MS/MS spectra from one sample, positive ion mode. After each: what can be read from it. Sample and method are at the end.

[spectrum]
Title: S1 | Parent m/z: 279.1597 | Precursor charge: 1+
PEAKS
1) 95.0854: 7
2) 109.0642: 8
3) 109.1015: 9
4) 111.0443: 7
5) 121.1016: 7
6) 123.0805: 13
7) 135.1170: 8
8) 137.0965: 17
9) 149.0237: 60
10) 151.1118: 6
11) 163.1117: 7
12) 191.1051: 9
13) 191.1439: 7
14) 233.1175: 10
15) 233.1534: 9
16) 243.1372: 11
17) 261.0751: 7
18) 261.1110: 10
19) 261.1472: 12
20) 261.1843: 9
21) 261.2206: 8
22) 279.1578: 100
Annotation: C16H23O4+; most likely C16H22O4 as [M+H]+. No structure assigned. (p = 0.85). Retention time: 120 s.
Chance of each structure for C16H22O4 [M+H]+: Dibutyl phthalate, CCCCOC(=O)c1ccccc1C(=O)OCCCC: 0.14 | something else: 0.86
Assigned peaks: 279.1578: C16H23O4+ (precursor) | 233.1534: C15H21O2+ | 233.1175: C14H17O3+ | 191.1439: C13H19O+ | 163.1117: C11H15O+ | 151.1118: C10H15O+ | 149.0237: C8H5O3+ | 137.0965: C9H13O+ | 135.1170: C10H15+ | 123.0805: C8H11O+ | 121.1016: C9H13+ | 111.0443: C6H7O2+ | 109.1015: C8H13+ | 109.0642: C7H9O+ | 95.0854: C7H11+

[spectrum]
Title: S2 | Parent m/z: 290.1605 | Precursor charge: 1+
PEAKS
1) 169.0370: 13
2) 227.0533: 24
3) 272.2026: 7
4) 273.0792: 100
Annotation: The ion is C13H24NO6+. A better scan would help confirm this. Some main peaks are unassigned, so the spectrum may be mixed. Retention time: 124 s.

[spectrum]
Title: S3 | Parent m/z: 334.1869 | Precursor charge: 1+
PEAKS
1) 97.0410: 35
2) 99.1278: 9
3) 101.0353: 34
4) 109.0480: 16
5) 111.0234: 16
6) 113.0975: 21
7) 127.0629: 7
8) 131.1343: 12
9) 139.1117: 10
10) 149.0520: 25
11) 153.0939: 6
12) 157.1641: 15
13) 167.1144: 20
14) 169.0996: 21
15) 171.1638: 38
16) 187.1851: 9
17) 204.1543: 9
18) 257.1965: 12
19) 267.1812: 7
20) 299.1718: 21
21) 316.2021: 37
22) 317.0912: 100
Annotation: Low-mass fragments fit 139.1117 C9H15O+, 101.0353 C3H5N2O2+. Retention time: 127 s.

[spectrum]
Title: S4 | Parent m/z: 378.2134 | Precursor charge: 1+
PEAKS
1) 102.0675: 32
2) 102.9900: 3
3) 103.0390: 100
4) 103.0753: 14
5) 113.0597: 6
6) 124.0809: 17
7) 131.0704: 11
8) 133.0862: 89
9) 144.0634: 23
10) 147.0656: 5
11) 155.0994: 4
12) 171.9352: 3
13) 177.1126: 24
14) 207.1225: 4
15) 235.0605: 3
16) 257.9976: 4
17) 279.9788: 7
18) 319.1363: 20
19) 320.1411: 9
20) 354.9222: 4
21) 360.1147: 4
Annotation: Tentative composition C17H32NO8+. A better scan would help confirm this. (p = 0.72). Retention time: 130 s.
Assigned peaks: 207.1225: C9H19O5+ | 177.1126: C8H17O4+ | 147.0656: C6H11O4+ | 133.0862: C6H13O3+ | 131.0704: C6H11O3+ | 113.0597: C6H9O2+ | 103.0753: C5H11O2+ | 103.0390: C4H7O3+

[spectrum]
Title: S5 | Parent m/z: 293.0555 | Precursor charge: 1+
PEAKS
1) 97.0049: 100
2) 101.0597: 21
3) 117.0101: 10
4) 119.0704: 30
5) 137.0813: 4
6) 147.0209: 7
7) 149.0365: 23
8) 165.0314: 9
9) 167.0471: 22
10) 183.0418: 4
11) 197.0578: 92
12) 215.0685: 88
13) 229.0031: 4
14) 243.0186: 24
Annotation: Low-mass fragments fit 119.0704 C5H11O3+, 101.0597 C5H9O2+. Tentative formulas, best first: C7H19O8P2+ (100% of fragment height); C12H15NaO5P+ (100% of fragment height). Retention time: 136 s.

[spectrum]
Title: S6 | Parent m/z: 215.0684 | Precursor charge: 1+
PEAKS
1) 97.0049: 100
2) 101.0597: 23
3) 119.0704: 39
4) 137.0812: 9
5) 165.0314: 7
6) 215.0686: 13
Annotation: Tentative composition C6H16O6P+. Likely class: Organic phosphonic acids and derivatives. (p = 0.68). Retention time: 138 s.
Assigned peaks: 215.0686: C6H16O6P+ (precursor) | 165.0314: C5H10O4P+ | 119.0704: C5H11O3+ | 101.0597: C5H9O2+ | 97.0049: CH6O3P+

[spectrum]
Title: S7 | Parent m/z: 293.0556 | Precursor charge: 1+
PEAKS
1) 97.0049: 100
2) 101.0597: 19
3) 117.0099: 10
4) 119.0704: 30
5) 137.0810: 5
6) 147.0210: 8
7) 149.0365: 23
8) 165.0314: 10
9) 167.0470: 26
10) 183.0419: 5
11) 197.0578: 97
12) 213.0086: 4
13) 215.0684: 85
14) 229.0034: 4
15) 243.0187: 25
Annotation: Tentative composition C7H19O8P2+. Another ion of the same compound would help confirm this. (p = 0.67). Retention time: 145 s.
Assigned peaks: 243.0187: C6H13O6P2+ | 229.0034: C5H11O6P2+ | 197.0578: C6H14O5P+ | 183.0419: C5H12O5P+ | 167.0470: C5H12O4P+ | 165.0314: C5H10O4P+ | 149.0365: C5H10O3P+ | 147.0210: C5H8O3P+ | 137.0810: C5H13O4+ | 119.0704: C5H11O3+ | 101.0597: C5H9O2+ | 97.0049: CH6O3P+

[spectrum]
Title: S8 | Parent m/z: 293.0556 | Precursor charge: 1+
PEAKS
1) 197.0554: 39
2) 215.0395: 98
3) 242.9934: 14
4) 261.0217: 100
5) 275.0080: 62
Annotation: Tentative composition C7H19O8P2+. Another ion of the same compound would help confirm this. Some main peaks are unassigned, so the spectrum may be mixed. Retention time: 145 s.

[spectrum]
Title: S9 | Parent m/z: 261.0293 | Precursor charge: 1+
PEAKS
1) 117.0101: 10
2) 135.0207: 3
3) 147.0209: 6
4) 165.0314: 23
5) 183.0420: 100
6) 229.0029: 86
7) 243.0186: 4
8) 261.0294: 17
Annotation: Likely metal adduct ion. (p = 0.72). Retention time: 146 s.

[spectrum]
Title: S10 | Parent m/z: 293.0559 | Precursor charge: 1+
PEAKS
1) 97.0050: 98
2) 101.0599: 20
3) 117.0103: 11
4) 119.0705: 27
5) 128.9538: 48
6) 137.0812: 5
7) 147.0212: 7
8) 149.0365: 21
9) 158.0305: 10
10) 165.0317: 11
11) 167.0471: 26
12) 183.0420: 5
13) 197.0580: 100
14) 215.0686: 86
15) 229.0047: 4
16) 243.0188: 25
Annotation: Tentative composition C7H19O8P2+. Another ion of the same compound would help confirm this. (p = 0.68). Retention time: 153 s.
Assigned peaks: 243.0188: C6H13O6P2+ | 197.0580: C6H14O5P+ | 183.0420: C5H12O5P+ | 167.0471: C5H12O4P+ | 165.0317: C5H10O4P+ | 149.0365: C5H10O3P+ | 147.0212: C5H8O3P+ | 137.0812: C5H13O4+ | 119.0705: C5H11O3+ | 101.0599: C5H9O2+ | 97.0050: CH6O3P+

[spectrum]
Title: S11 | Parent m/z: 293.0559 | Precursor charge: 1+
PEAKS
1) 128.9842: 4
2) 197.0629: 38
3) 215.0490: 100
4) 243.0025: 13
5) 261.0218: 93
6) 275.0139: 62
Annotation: Tentative composition C7H19O8P2+. Another ion of the same compound would help confirm this. Some main peaks are unassigned, so the spectrum may be mixed. Retention time: 154 s.

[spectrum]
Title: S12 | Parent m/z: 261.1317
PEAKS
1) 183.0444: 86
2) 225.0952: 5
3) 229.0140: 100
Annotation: The ion is C10H22NaO6+. Another ion of the same compound would help confirm this. Some main peaks are unassigned, so the spectrum may be mixed. Retention time: 155 s.

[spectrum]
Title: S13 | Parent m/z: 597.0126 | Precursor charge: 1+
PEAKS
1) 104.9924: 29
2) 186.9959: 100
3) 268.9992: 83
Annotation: Probably not a sample metabolite as such: salt cluster ion, C14H21O14Na8+. (p = 0.94). Retention time: 159 s.

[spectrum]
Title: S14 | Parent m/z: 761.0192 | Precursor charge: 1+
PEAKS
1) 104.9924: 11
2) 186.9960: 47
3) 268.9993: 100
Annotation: Probably not a sample metabolite as such: salt cluster ion, C18H27O18Na10+. (p = 0.85). Retention time: 161 s.

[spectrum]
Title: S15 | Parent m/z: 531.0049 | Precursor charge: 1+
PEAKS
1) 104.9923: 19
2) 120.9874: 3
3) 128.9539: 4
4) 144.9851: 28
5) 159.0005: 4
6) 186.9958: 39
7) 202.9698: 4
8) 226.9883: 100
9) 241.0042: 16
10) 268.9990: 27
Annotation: Likely inorganic or metal-containing ion. A better scan would help confirm this. (p = 0.78). Retention time: 164 s.

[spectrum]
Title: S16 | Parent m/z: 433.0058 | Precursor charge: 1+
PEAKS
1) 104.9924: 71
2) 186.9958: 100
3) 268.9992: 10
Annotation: Probably not a sample metabolite as such: salt cluster ion, C10H15O10Na6+. (p = 0.87). Retention time: 166 s.

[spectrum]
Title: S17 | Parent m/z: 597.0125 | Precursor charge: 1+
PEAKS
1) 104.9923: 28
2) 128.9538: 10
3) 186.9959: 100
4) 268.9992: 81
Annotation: Probably not a sample metabolite as such: salt cluster ion, C14H21O14Na8+. (p = 0.94). Retention time: 169 s.

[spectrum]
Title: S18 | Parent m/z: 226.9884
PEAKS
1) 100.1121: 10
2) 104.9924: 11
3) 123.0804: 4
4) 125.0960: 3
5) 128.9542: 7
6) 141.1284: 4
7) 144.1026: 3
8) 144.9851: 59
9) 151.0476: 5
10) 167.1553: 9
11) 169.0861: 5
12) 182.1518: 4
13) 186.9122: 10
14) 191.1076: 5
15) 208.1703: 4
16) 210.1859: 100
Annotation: Probably not a sample metabolite as such: salt cluster ion, C4H7O5Na4+. A better scan would help confirm this. (p = 0.94). Retention time: 170 s.

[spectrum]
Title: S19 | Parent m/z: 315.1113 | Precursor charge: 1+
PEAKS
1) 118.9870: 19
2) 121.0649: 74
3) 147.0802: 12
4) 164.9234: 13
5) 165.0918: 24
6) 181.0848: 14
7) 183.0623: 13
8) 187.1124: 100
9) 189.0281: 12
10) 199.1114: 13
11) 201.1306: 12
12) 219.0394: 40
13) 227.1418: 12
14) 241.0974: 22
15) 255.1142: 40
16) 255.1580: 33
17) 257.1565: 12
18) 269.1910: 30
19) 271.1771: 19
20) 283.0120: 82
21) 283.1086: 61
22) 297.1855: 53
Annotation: Low-mass fragments fit 165.0918 C10H13O2+, 121.0649 C8H9O+. Retention time: 177 s.

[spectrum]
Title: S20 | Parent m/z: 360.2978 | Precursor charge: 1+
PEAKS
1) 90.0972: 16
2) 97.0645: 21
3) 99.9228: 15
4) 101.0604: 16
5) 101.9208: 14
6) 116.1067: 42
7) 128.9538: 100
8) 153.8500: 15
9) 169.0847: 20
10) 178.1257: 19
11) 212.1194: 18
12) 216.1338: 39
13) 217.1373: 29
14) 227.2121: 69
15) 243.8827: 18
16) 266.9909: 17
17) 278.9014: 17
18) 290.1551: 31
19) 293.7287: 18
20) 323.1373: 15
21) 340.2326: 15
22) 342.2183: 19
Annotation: Low-mass fragments fit 116.1067 C6H14NO+, 101.0604 C5H9O2+. Retention time: 178 s.

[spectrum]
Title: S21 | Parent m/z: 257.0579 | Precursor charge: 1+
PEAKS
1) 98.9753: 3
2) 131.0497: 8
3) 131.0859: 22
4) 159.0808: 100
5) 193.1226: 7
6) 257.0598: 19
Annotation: Neutral losses: H3PO4 to 159.0808. Tentative formulas, best first: C11H14O5P+ (52% of fragment height); C12H14ClO4+ (52% of fragment height). If right, neutral C11H13O5P, [M+H]+. If C11H14O5P+: fragment formulas: 159.0808 C11H11O+, 131.0859 C10H11+, 131.0497 C9H7O+. Retention time: 182 s.

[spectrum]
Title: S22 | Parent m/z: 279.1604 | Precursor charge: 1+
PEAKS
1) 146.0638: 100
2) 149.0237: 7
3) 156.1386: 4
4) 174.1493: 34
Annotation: Tentative composition C16H23O4+. A better scan would help confirm this. Some main peaks are unassigned, so the spectrum may be mixed. Retention time: 186 s.

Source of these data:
Instrument: LTQ Velos ETD
Run type: pooled QC
Method: lipidomics LC-MS/MS positive mode
Study: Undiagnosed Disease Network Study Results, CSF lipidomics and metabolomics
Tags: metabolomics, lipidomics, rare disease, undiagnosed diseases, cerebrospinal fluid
